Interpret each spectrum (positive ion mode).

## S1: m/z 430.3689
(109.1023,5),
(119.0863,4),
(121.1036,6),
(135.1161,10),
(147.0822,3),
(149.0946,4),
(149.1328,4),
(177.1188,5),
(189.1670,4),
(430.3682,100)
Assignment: Ion formula probably C28H48NO2+. Observed at 4.5 min.

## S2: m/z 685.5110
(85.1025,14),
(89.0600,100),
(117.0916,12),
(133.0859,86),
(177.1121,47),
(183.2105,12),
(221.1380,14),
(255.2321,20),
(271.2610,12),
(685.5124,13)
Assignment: Tentatively CCCCCCCCCCCCCOCCOCCOCCOCCOCCOCCOCCOCCOCCOCCOCCO or a related isomer (C35H72O12, [M+H]+). Likely class: Organooxygen compounds. Confidence 0.51. Observed at 5.6 min.
Fragment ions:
- 685.5124 C35H73O12+ (precursor)
- 255.2321 C16H31O2+
- 221.1380 C10H21O5+
- 183.2105 C13H27+
- 177.1121 C8H17O4+
- 133.0859 C6H13O3+
- 117.0916 C6H13O2+
- 89.0600 C4H9O2+
Candidates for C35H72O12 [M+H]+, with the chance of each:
- CCCCCCCCCCCCCOCCOCCOCCOCCOCCOCCOCCOCCOCCOCCOCCO, p=0.37
- CC(C)CCCCCCCCCCOCCOCCOCCOCCOCCOCCOCCOCCOCCOCCOCCO, p=0.04
- none of these, p=0.59

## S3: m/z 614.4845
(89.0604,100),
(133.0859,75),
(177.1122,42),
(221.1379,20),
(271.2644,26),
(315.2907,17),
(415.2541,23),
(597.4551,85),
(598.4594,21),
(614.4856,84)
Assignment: Tentatively CCCCCCCCCCCCCOCCOCCOCCOCCOCCOCCOCCOCCOCCO or a related isomer (C31H64O10, [M+NH4]+). Confidence 0.51. Observed at 5.6 min.
Fragment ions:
- 614.4856 C31H68NO10+ (precursor)
- 597.4551 C31H65O10+ (NH3 lost)
- 415.2541 C18H39O10+ (C13H29N lost)
- 221.1379 C10H21O5+
- 177.1122 C8H17O4+
- 133.0859 C6H13O3+
- 89.0604 C4H9O2+
Candidates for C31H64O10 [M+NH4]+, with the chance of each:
- CCCCCCCCCCCCCOCCOCCOCCOCCOCCOCCOCCOCCOCCO, p=0.37
- CC(C)CCCCCCCCCCOCCOCCOCCOCCOCCOCCOCCOCCOCCO, p=0.06
- CCCCCCCCCCC(C)COCCOCCOCCOCCOCCOCCOCCOCCOCCO, p=0.04
- none of these, p=0.53

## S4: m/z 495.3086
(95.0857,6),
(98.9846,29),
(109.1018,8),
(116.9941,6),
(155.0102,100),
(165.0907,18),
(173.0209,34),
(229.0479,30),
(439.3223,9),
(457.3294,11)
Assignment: C24H48O8P+; most likely C24H47O8P as [M+H]+. No structure assigned. Likely class: Glycerophospholipids. Confidence 0.94. Observed at 4.6 min.
Fragment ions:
- 229.0479 C6H14O7P+
- 173.0209 C3H10O6P+
- 165.0907 C10H13O2+
- 155.0102 C3H8O5P+
- 109.1018 C8H13+
- 98.9846 H4O4P+
- 95.0857 C7H11+

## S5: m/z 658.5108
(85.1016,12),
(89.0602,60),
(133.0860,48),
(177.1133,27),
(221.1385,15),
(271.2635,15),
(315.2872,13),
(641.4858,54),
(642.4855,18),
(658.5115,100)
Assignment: Tentatively C13-Alcohol-10-ethoxylate, CCCCCCCCCCCCCOCCOCCOCCOCCOCCOCCOCCOCCOCCOCCO or a related isomer (C33H68O11, [M+NH4]+). Confidence 0.52. Observed at 5.6 min.
Fragment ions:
- 658.5115 C33H72NO11+ (precursor)
- 271.2635 C17H35O2+
- 221.1385 C10H21O5+
- 133.0860 C6H13O3+
- 89.0602 C4H9O2+
- 85.1016 C6H13+
Candidates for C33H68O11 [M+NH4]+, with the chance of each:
- C13-Alcohol-10-ethoxylate, CCCCCCCCCCCCCOCCOCCOCCOCCOCCOCCOCCOCCOCCOCCO, p=0.40
- CC(C)CCCCCCCCCCOCCOCCOCCOCCOCCOCCOCCOCCOCCOCCO, p=0.07
- none of these, p=0.53

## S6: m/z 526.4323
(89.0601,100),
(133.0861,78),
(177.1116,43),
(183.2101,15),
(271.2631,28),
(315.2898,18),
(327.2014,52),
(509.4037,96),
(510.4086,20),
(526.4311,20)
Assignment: C27H60NO8+; most likely C27H56O8 as [M+NH4]+. No structure assigned. Likely class: Organooxygen compounds. Confidence 0.90. Observed at 5.7 min.
Fragment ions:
- 526.4311 C27H60NO8+ (precursor)
- 509.4037 C27H57O8+ (NH3 lost)
- 327.2014 C14H31O8+ (C13H29N lost)
- 271.2631 C17H35O2+
- 183.2101 C13H27+
Candidates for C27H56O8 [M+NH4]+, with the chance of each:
- CCCCCCCCCCCCCOCCOCCOCCOCCOCCOCCOCCO, p=0.23
- CC(C)CCCCCCCCCCOCCOCCOCCOCCOCCOCCOCCO, p=0.16
- none of these, p=0.61

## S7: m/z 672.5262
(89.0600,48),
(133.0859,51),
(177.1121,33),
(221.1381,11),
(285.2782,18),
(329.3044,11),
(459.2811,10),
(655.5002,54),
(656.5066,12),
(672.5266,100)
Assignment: Tentatively CCCCCCCCCCCCCCOCCOCCOCCOCCOCCOCCOCCOCCOCCOCCO or a related isomer (C34H70O11, [M+NH4]+). Likely class: Organooxygen compounds. Confidence 0.52. Observed at 6.0 min.
Fragment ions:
- 672.5266 C34H74NO11+ (precursor)
- 655.5002 C34H71O11+ (NH3 lost)
- 459.2811 C20H43O11+
- 329.3044 C20H41O3+
- 285.2782 C18H37O2+
- 221.1381 C10H21O5+
- 177.1121 C8H17O4+
- 133.0859 C6H13O3+
- 89.0600 C4H9O2+
Candidates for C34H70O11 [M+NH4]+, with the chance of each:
- CCCCCCCCCCCCCCOCCOCCOCCOCCOCCOCCOCCOCCOCCOCCO, p=0.30
- none of these, p=0.70

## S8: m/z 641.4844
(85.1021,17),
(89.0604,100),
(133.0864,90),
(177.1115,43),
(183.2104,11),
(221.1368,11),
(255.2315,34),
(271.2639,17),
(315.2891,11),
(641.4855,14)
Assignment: Tentatively C13-Alcohol-10-ethoxylate, CCCCCCCCCCCCCOCCOCCOCCOCCOCCOCCOCCOCCOCCOCCO or a related isomer (C33H68O11, [M+H]+). Likely class: Organooxygen compounds. Confidence 0.51. Observed at 5.6 min.
Fragment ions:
- 641.4855 C33H69O11+ (precursor)
- 315.2891 C19H39O3+
- 271.2639 C17H35O2+
- 255.2315 C16H31O2+
- 183.2104 C13H27+
- 177.1115 C8H17O4+
- 133.0864 C6H13O3+
- 89.0604 C4H9O2+
- 85.1021 C6H13+
Candidates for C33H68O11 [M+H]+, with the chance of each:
- C13-Alcohol-10-ethoxylate, CCCCCCCCCCCCCOCCOCCOCCOCCOCCOCCOCCOCCOCCOCCO, p=0.34
- CC(C)CCCCCCCCCCOCCOCCOCCOCCOCCOCCOCCOCCOCCOCCO, p=0.03
- none of these, p=0.63

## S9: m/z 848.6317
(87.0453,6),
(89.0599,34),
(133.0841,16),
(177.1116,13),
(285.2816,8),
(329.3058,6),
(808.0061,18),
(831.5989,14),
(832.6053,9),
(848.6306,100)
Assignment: C42H90NO15+; most likely C42H86O15 as [M+NH4]+. No structure assigned. Observed at 5.9 min.

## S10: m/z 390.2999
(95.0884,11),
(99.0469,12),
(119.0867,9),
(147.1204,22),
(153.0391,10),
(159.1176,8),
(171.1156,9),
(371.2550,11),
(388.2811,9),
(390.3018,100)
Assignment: Ion formula probably C24H40NO3+. Observed at 4.9 min.

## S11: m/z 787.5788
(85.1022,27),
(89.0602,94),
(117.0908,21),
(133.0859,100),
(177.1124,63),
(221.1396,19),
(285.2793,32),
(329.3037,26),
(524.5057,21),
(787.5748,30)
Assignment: C40H83O14+; most likely C40H82O14 as [M+H]+. No structure assigned. Confidence 0.78. Observed at 5.9 min.
Fragment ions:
- 787.5748 C40H83O14+ (precursor)
- 285.2793 C18H37O2+
- 177.1124 C8H17O4+
- 133.0859 C6H13O3+
- 117.0908 C6H13O2+
- 89.0602 C4H9O2+
Candidates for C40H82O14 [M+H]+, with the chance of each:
- CCCCCCCCCCCCCCOCCOCCOCCOCCOCCOCCOCCOCCOCCOCCOCCOCCOCCO, p=0.28
- none of these, p=0.72

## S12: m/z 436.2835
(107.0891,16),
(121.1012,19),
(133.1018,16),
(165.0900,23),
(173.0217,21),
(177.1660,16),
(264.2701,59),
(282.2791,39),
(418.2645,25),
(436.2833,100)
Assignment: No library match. Formula: undetermined. Small ions: 121.1012 C9H13+. Observed at 4.5 min.

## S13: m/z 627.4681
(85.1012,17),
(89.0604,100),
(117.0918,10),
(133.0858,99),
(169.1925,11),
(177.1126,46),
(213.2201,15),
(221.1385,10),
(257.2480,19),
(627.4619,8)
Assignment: Tentatively CCCCCCCCCCCCOCCOCCOCCOCCOCCOCCOCCOCCOCCOCCO or a related isomer (C32H66O11, [M+H]+). Confidence 0.52. Observed at 5.3 min.
Fragment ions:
- 627.4619 C32H67O11+ (precursor)
- 257.2480 C16H33O2+
- 221.1385 C10H21O5+
- 177.1126 C8H17O4+
- 133.0858 C6H13O3+
- 117.0918 C6H13O2+
- 89.0604 C4H9O2+
- 85.1012 C6H13+
Candidates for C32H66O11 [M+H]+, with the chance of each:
- CCCCCCCCCCCCOCCOCCOCCOCCOCCOCCOCCOCCOCCOCCO, p=0.28
- none of these, p=0.72

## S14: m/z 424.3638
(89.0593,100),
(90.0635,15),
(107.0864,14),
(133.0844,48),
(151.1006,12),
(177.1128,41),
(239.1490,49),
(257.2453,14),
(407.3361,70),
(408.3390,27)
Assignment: [M+NH4]+ of C22H46O6; probably Laureth-5, CCCCCCCCCCCCOCCOCCOCCOCCOCCO or a near isomer. Confidence 0.76. Observed at 5.4 min.
Fragment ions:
- 407.3361 C22H47O6+ (NH3 lost)
- 239.1490 C10H23O6+ (C12H27N lost)
- 107.0864 C8H11+
Candidates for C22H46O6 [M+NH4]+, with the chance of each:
- Laureth-5, CCCCCCCCCCCCOCCOCCOCCOCCOCCO, p=0.76
- none of these, p=0.24

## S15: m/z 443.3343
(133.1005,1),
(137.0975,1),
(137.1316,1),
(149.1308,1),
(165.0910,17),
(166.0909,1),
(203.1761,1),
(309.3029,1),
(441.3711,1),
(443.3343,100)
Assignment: C23H48NaO6+; most likely C23H48O6 as [M+Na]+. No structure assigned. This ion alone may not settle the call. Confidence 0.75. Observed at 5.5 min.
Fragment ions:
- 443.3343 C23H48NaO6+ (precursor)
- 165.0910 C10H13O2+
- 137.1316 C10H17+
- 133.1005 C10H13+

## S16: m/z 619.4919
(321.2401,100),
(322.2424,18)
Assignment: Ion formula probably C36H68NaO6+. Confidence 0.82. Observed at 5.5 min.
Fragment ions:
- 321.2401 C18H34NaO3+

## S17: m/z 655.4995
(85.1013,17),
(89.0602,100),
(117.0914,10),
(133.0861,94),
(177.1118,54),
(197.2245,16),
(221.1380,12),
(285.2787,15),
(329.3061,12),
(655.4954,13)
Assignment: Tentatively CCCCCCCCCCCCCCOCCOCCOCCOCCOCCOCCOCCOCCOCCOCCO or a related isomer (C34H70O11, [M+H]+). Likely class: Organooxygen compounds. Confidence 0.50. Observed at 6.0 min.
Fragment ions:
- 655.4954 C34H71O11+ (precursor)
- 329.3061 C20H41O3+
- 285.2787 C18H37O2+
- 221.1380 C10H21O5+
- 177.1118 C8H17O4+
- 133.0861 C6H13O3+
- 117.0914 C6H13O2+
- 89.0602 C4H9O2+
- 85.1013 C6H13+
Candidates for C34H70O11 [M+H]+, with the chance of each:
- CCCCCCCCCCCCCCOCCOCCOCCOCCOCCOCCOCCOCCOCCOCCO, p=0.50
- none of these, p=0.50

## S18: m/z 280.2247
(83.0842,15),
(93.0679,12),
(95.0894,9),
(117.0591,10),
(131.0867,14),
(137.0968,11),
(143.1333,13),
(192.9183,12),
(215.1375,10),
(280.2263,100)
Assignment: The ion is C15H31NNaO2+. This ion alone may not settle the call. Observed at 4.7 min.

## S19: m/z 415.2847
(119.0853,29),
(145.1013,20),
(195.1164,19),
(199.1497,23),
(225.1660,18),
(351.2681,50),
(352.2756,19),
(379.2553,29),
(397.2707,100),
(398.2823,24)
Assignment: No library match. Formula: undetermined. Mass differences fit CH2O2 + H2O to 351.2681. Small ions: 145.1013 C11H13+, 119.0853 C9H11+. Observed at 4.3 min.

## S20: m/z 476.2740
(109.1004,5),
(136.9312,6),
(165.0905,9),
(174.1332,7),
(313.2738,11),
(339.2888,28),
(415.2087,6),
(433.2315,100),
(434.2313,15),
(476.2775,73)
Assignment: Probably LPE 16:0, C21H44NO7P, as [M+Na]+. Confidence 0.73. Observed at 4.7 min.
Fragment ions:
- 476.2775 C21H44NNaO7P+ (precursor)
- 433.2315 C19H39NaO7P+ (C2H5N lost)
- 313.2738 C19H37O3+ (C2H7NNaO4P lost)
- 165.0905 C10H13O2+
- 109.1004 C8H13+

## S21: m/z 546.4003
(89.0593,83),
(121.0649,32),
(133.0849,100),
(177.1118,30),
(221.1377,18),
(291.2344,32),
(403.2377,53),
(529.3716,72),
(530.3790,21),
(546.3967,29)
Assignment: C29H56NO8+; most likely C29H52O8 as [M+NH4]+. No structure assigned. Confidence 0.78. Observed at 5.2 min.
Fragment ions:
- 546.3967 C29H56NO8+ (precursor)
- 529.3716 C29H53O8+ (NH3 lost)
- 121.0649 C8H9O+
Candidates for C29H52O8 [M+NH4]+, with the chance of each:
- CCCCCCCCCc1ccc(OCCOCCOCCOCCOCCOCCOCCO)cc1, p=0.43
- CC(C)CCCCCCc1ccc(OCCOCCOCCOCCOCCOCCOCCO)cc1, p=0.06
- none of these, p=0.51

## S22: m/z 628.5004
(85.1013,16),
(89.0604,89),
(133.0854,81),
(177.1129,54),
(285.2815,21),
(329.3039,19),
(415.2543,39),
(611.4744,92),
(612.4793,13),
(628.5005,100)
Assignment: Tentatively CCCCCCCCCCCCCCOCCOCCOCCOCCOCCOCCOCCOCCOCCO or a related isomer (C32H66O10, [M+NH4]+). Likely class: Organooxygen compounds. Confidence 0.52. Observed at 6.0 min.
Fragment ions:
- 628.5005 C32H70NO10+ (precursor)
- 611.4744 C32H67O10+ (NH3 lost)
- 415.2543 C18H39O10+
- 329.3039 C20H41O3+
- 177.1129 C8H17O4+
- 133.0854 C6H13O3+
- 89.0604 C4H9O2+
- 85.1013 C6H13+
Candidates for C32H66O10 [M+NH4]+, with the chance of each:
- CCCCCCCCCCCCCCOCCOCCOCCOCCOCCOCCOCCOCCOCCO, p=0.29
- none of these, p=0.71

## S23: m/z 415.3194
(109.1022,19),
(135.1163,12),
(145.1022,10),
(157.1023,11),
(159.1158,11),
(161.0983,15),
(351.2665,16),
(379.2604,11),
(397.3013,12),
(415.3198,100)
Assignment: Ion formula probably C27H43O3+. A better scan would help confirm this. Observed at 4.8 min.

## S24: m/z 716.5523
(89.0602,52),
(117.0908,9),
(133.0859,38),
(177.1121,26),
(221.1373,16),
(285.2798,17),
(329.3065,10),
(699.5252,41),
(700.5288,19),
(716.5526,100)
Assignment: Tentatively CCCCCCCCCCCCCCOCCOCCOCCOCCOCCOCCOCCOCCOCCOCCOCCO or a related isomer (C36H74O12, [M+NH4]+). Confidence 0.51. Observed at 6.0 min.
Fragment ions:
- 716.5526 C36H78NO12+ (precursor)
- 699.5252 C36H75O12+ (NH3 lost)
- 329.3065 C23H39N+•
- 221.1373 C10H21O5+
- 177.1121 C8H17O4+
- 133.0859 C6H13O3+
- 117.0908 C6H13O2+
- 89.0602 C4H9O2+
Candidates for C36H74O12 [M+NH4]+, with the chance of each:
- CCCCCCCCCCCCCCOCCOCCOCCOCCOCCOCCOCCOCCOCCOCCOCCO, p=0.39
- none of these, p=0.61

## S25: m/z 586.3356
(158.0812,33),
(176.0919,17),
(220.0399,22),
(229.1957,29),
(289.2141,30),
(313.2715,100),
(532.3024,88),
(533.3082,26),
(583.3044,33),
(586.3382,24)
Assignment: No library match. Formula: undetermined. Mass differences fit 3 H2O to 532.3024. Small ions: 158.0812 C7H12NO3+. Observed at 4.6 min.

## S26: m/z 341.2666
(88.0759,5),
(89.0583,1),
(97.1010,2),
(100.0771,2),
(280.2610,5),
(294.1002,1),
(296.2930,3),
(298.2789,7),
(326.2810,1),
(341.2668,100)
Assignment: The ion is C18H38NaO4+. This ion alone may not settle the call. Observed at 5.4 min.

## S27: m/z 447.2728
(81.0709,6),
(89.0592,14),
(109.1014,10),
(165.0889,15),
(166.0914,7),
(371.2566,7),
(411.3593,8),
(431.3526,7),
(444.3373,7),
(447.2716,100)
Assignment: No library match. Formula: undetermined. Small ions: 109.1014 C8H13+, 89.0592 C4H9O2+. Observed at 5.8 min.

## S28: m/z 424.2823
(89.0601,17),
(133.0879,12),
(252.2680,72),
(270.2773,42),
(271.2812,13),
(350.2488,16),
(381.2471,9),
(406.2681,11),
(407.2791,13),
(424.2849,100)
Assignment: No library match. Formula: undetermined. Small ions: 89.0601 C4H9O2+. Observed at 4.6 min.

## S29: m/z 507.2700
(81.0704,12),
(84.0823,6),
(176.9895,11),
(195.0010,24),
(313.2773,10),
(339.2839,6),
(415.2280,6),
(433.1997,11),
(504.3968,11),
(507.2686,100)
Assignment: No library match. Formula: undetermined. Small ions: 81.0704 C6H9+. Observed at 4.3 min.

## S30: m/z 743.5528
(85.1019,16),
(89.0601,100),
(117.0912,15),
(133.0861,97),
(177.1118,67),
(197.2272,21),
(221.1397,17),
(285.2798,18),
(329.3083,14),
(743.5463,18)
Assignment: Tentatively CCCCCCCCCCCCCCOCCOCCOCCOCCOCCOCCOCCOCCOCCOCCOCCOCCO or a related isomer (C38H78O13, [M+H]+). Likely class: Organooxygen compounds. Confidence 0.51. Observed at 5.9 min.
Fragment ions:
- 743.5463 C38H79O13+ (precursor)
- 285.2798 C18H37O2+
- 197.2272 C14H29+
- 177.1118 C8H17O4+
- 133.0861 C6H13O3+
- 117.0912 C6H13O2+
- 89.0601 C4H9O2+
- 85.1019 C6H13+
Candidates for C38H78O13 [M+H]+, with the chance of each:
- CCCCCCCCCCCCCCOCCOCCOCCOCCOCCOCCOCCOCCOCCOCCOCCOCCO, p=0.38
- none of these, p=0.62

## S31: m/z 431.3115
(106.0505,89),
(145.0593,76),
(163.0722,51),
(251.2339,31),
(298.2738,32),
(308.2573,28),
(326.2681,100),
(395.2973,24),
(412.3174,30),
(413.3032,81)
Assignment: Ion formula probably C22H43N2O6+. A better scan would help confirm this. Observed at 4.7 min.

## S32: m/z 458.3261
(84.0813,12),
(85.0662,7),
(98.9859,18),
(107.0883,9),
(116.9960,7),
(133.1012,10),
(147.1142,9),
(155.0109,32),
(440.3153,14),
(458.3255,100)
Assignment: The ion is C28H44NO4+. A better scan would help confirm this. Observed at 4.2 min.

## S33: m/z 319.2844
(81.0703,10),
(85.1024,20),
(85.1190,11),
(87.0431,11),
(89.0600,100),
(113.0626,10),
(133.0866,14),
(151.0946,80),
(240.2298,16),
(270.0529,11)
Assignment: Tentatively Triethylene Glycol Monododecyl Ether, CCCCCCCCCCCCOCCOCCOCCO or a related isomer (C18H38O4, [M+H]+). Observed at 5.4 min.

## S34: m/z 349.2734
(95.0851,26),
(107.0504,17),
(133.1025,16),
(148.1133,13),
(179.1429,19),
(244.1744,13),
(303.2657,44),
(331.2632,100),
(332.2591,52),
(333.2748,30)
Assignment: The ion is C22H37O3+. Observed at 4.4 min.

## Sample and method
Organism or sample type: Homo sapiens
Acquired on: maXis
Preparation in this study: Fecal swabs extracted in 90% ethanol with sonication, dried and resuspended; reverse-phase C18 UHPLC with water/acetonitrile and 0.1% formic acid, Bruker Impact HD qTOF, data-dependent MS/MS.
Extract: 90% ethanol
Material: feces (swab extract)
Data set: AMG 500 09202016
MassIVE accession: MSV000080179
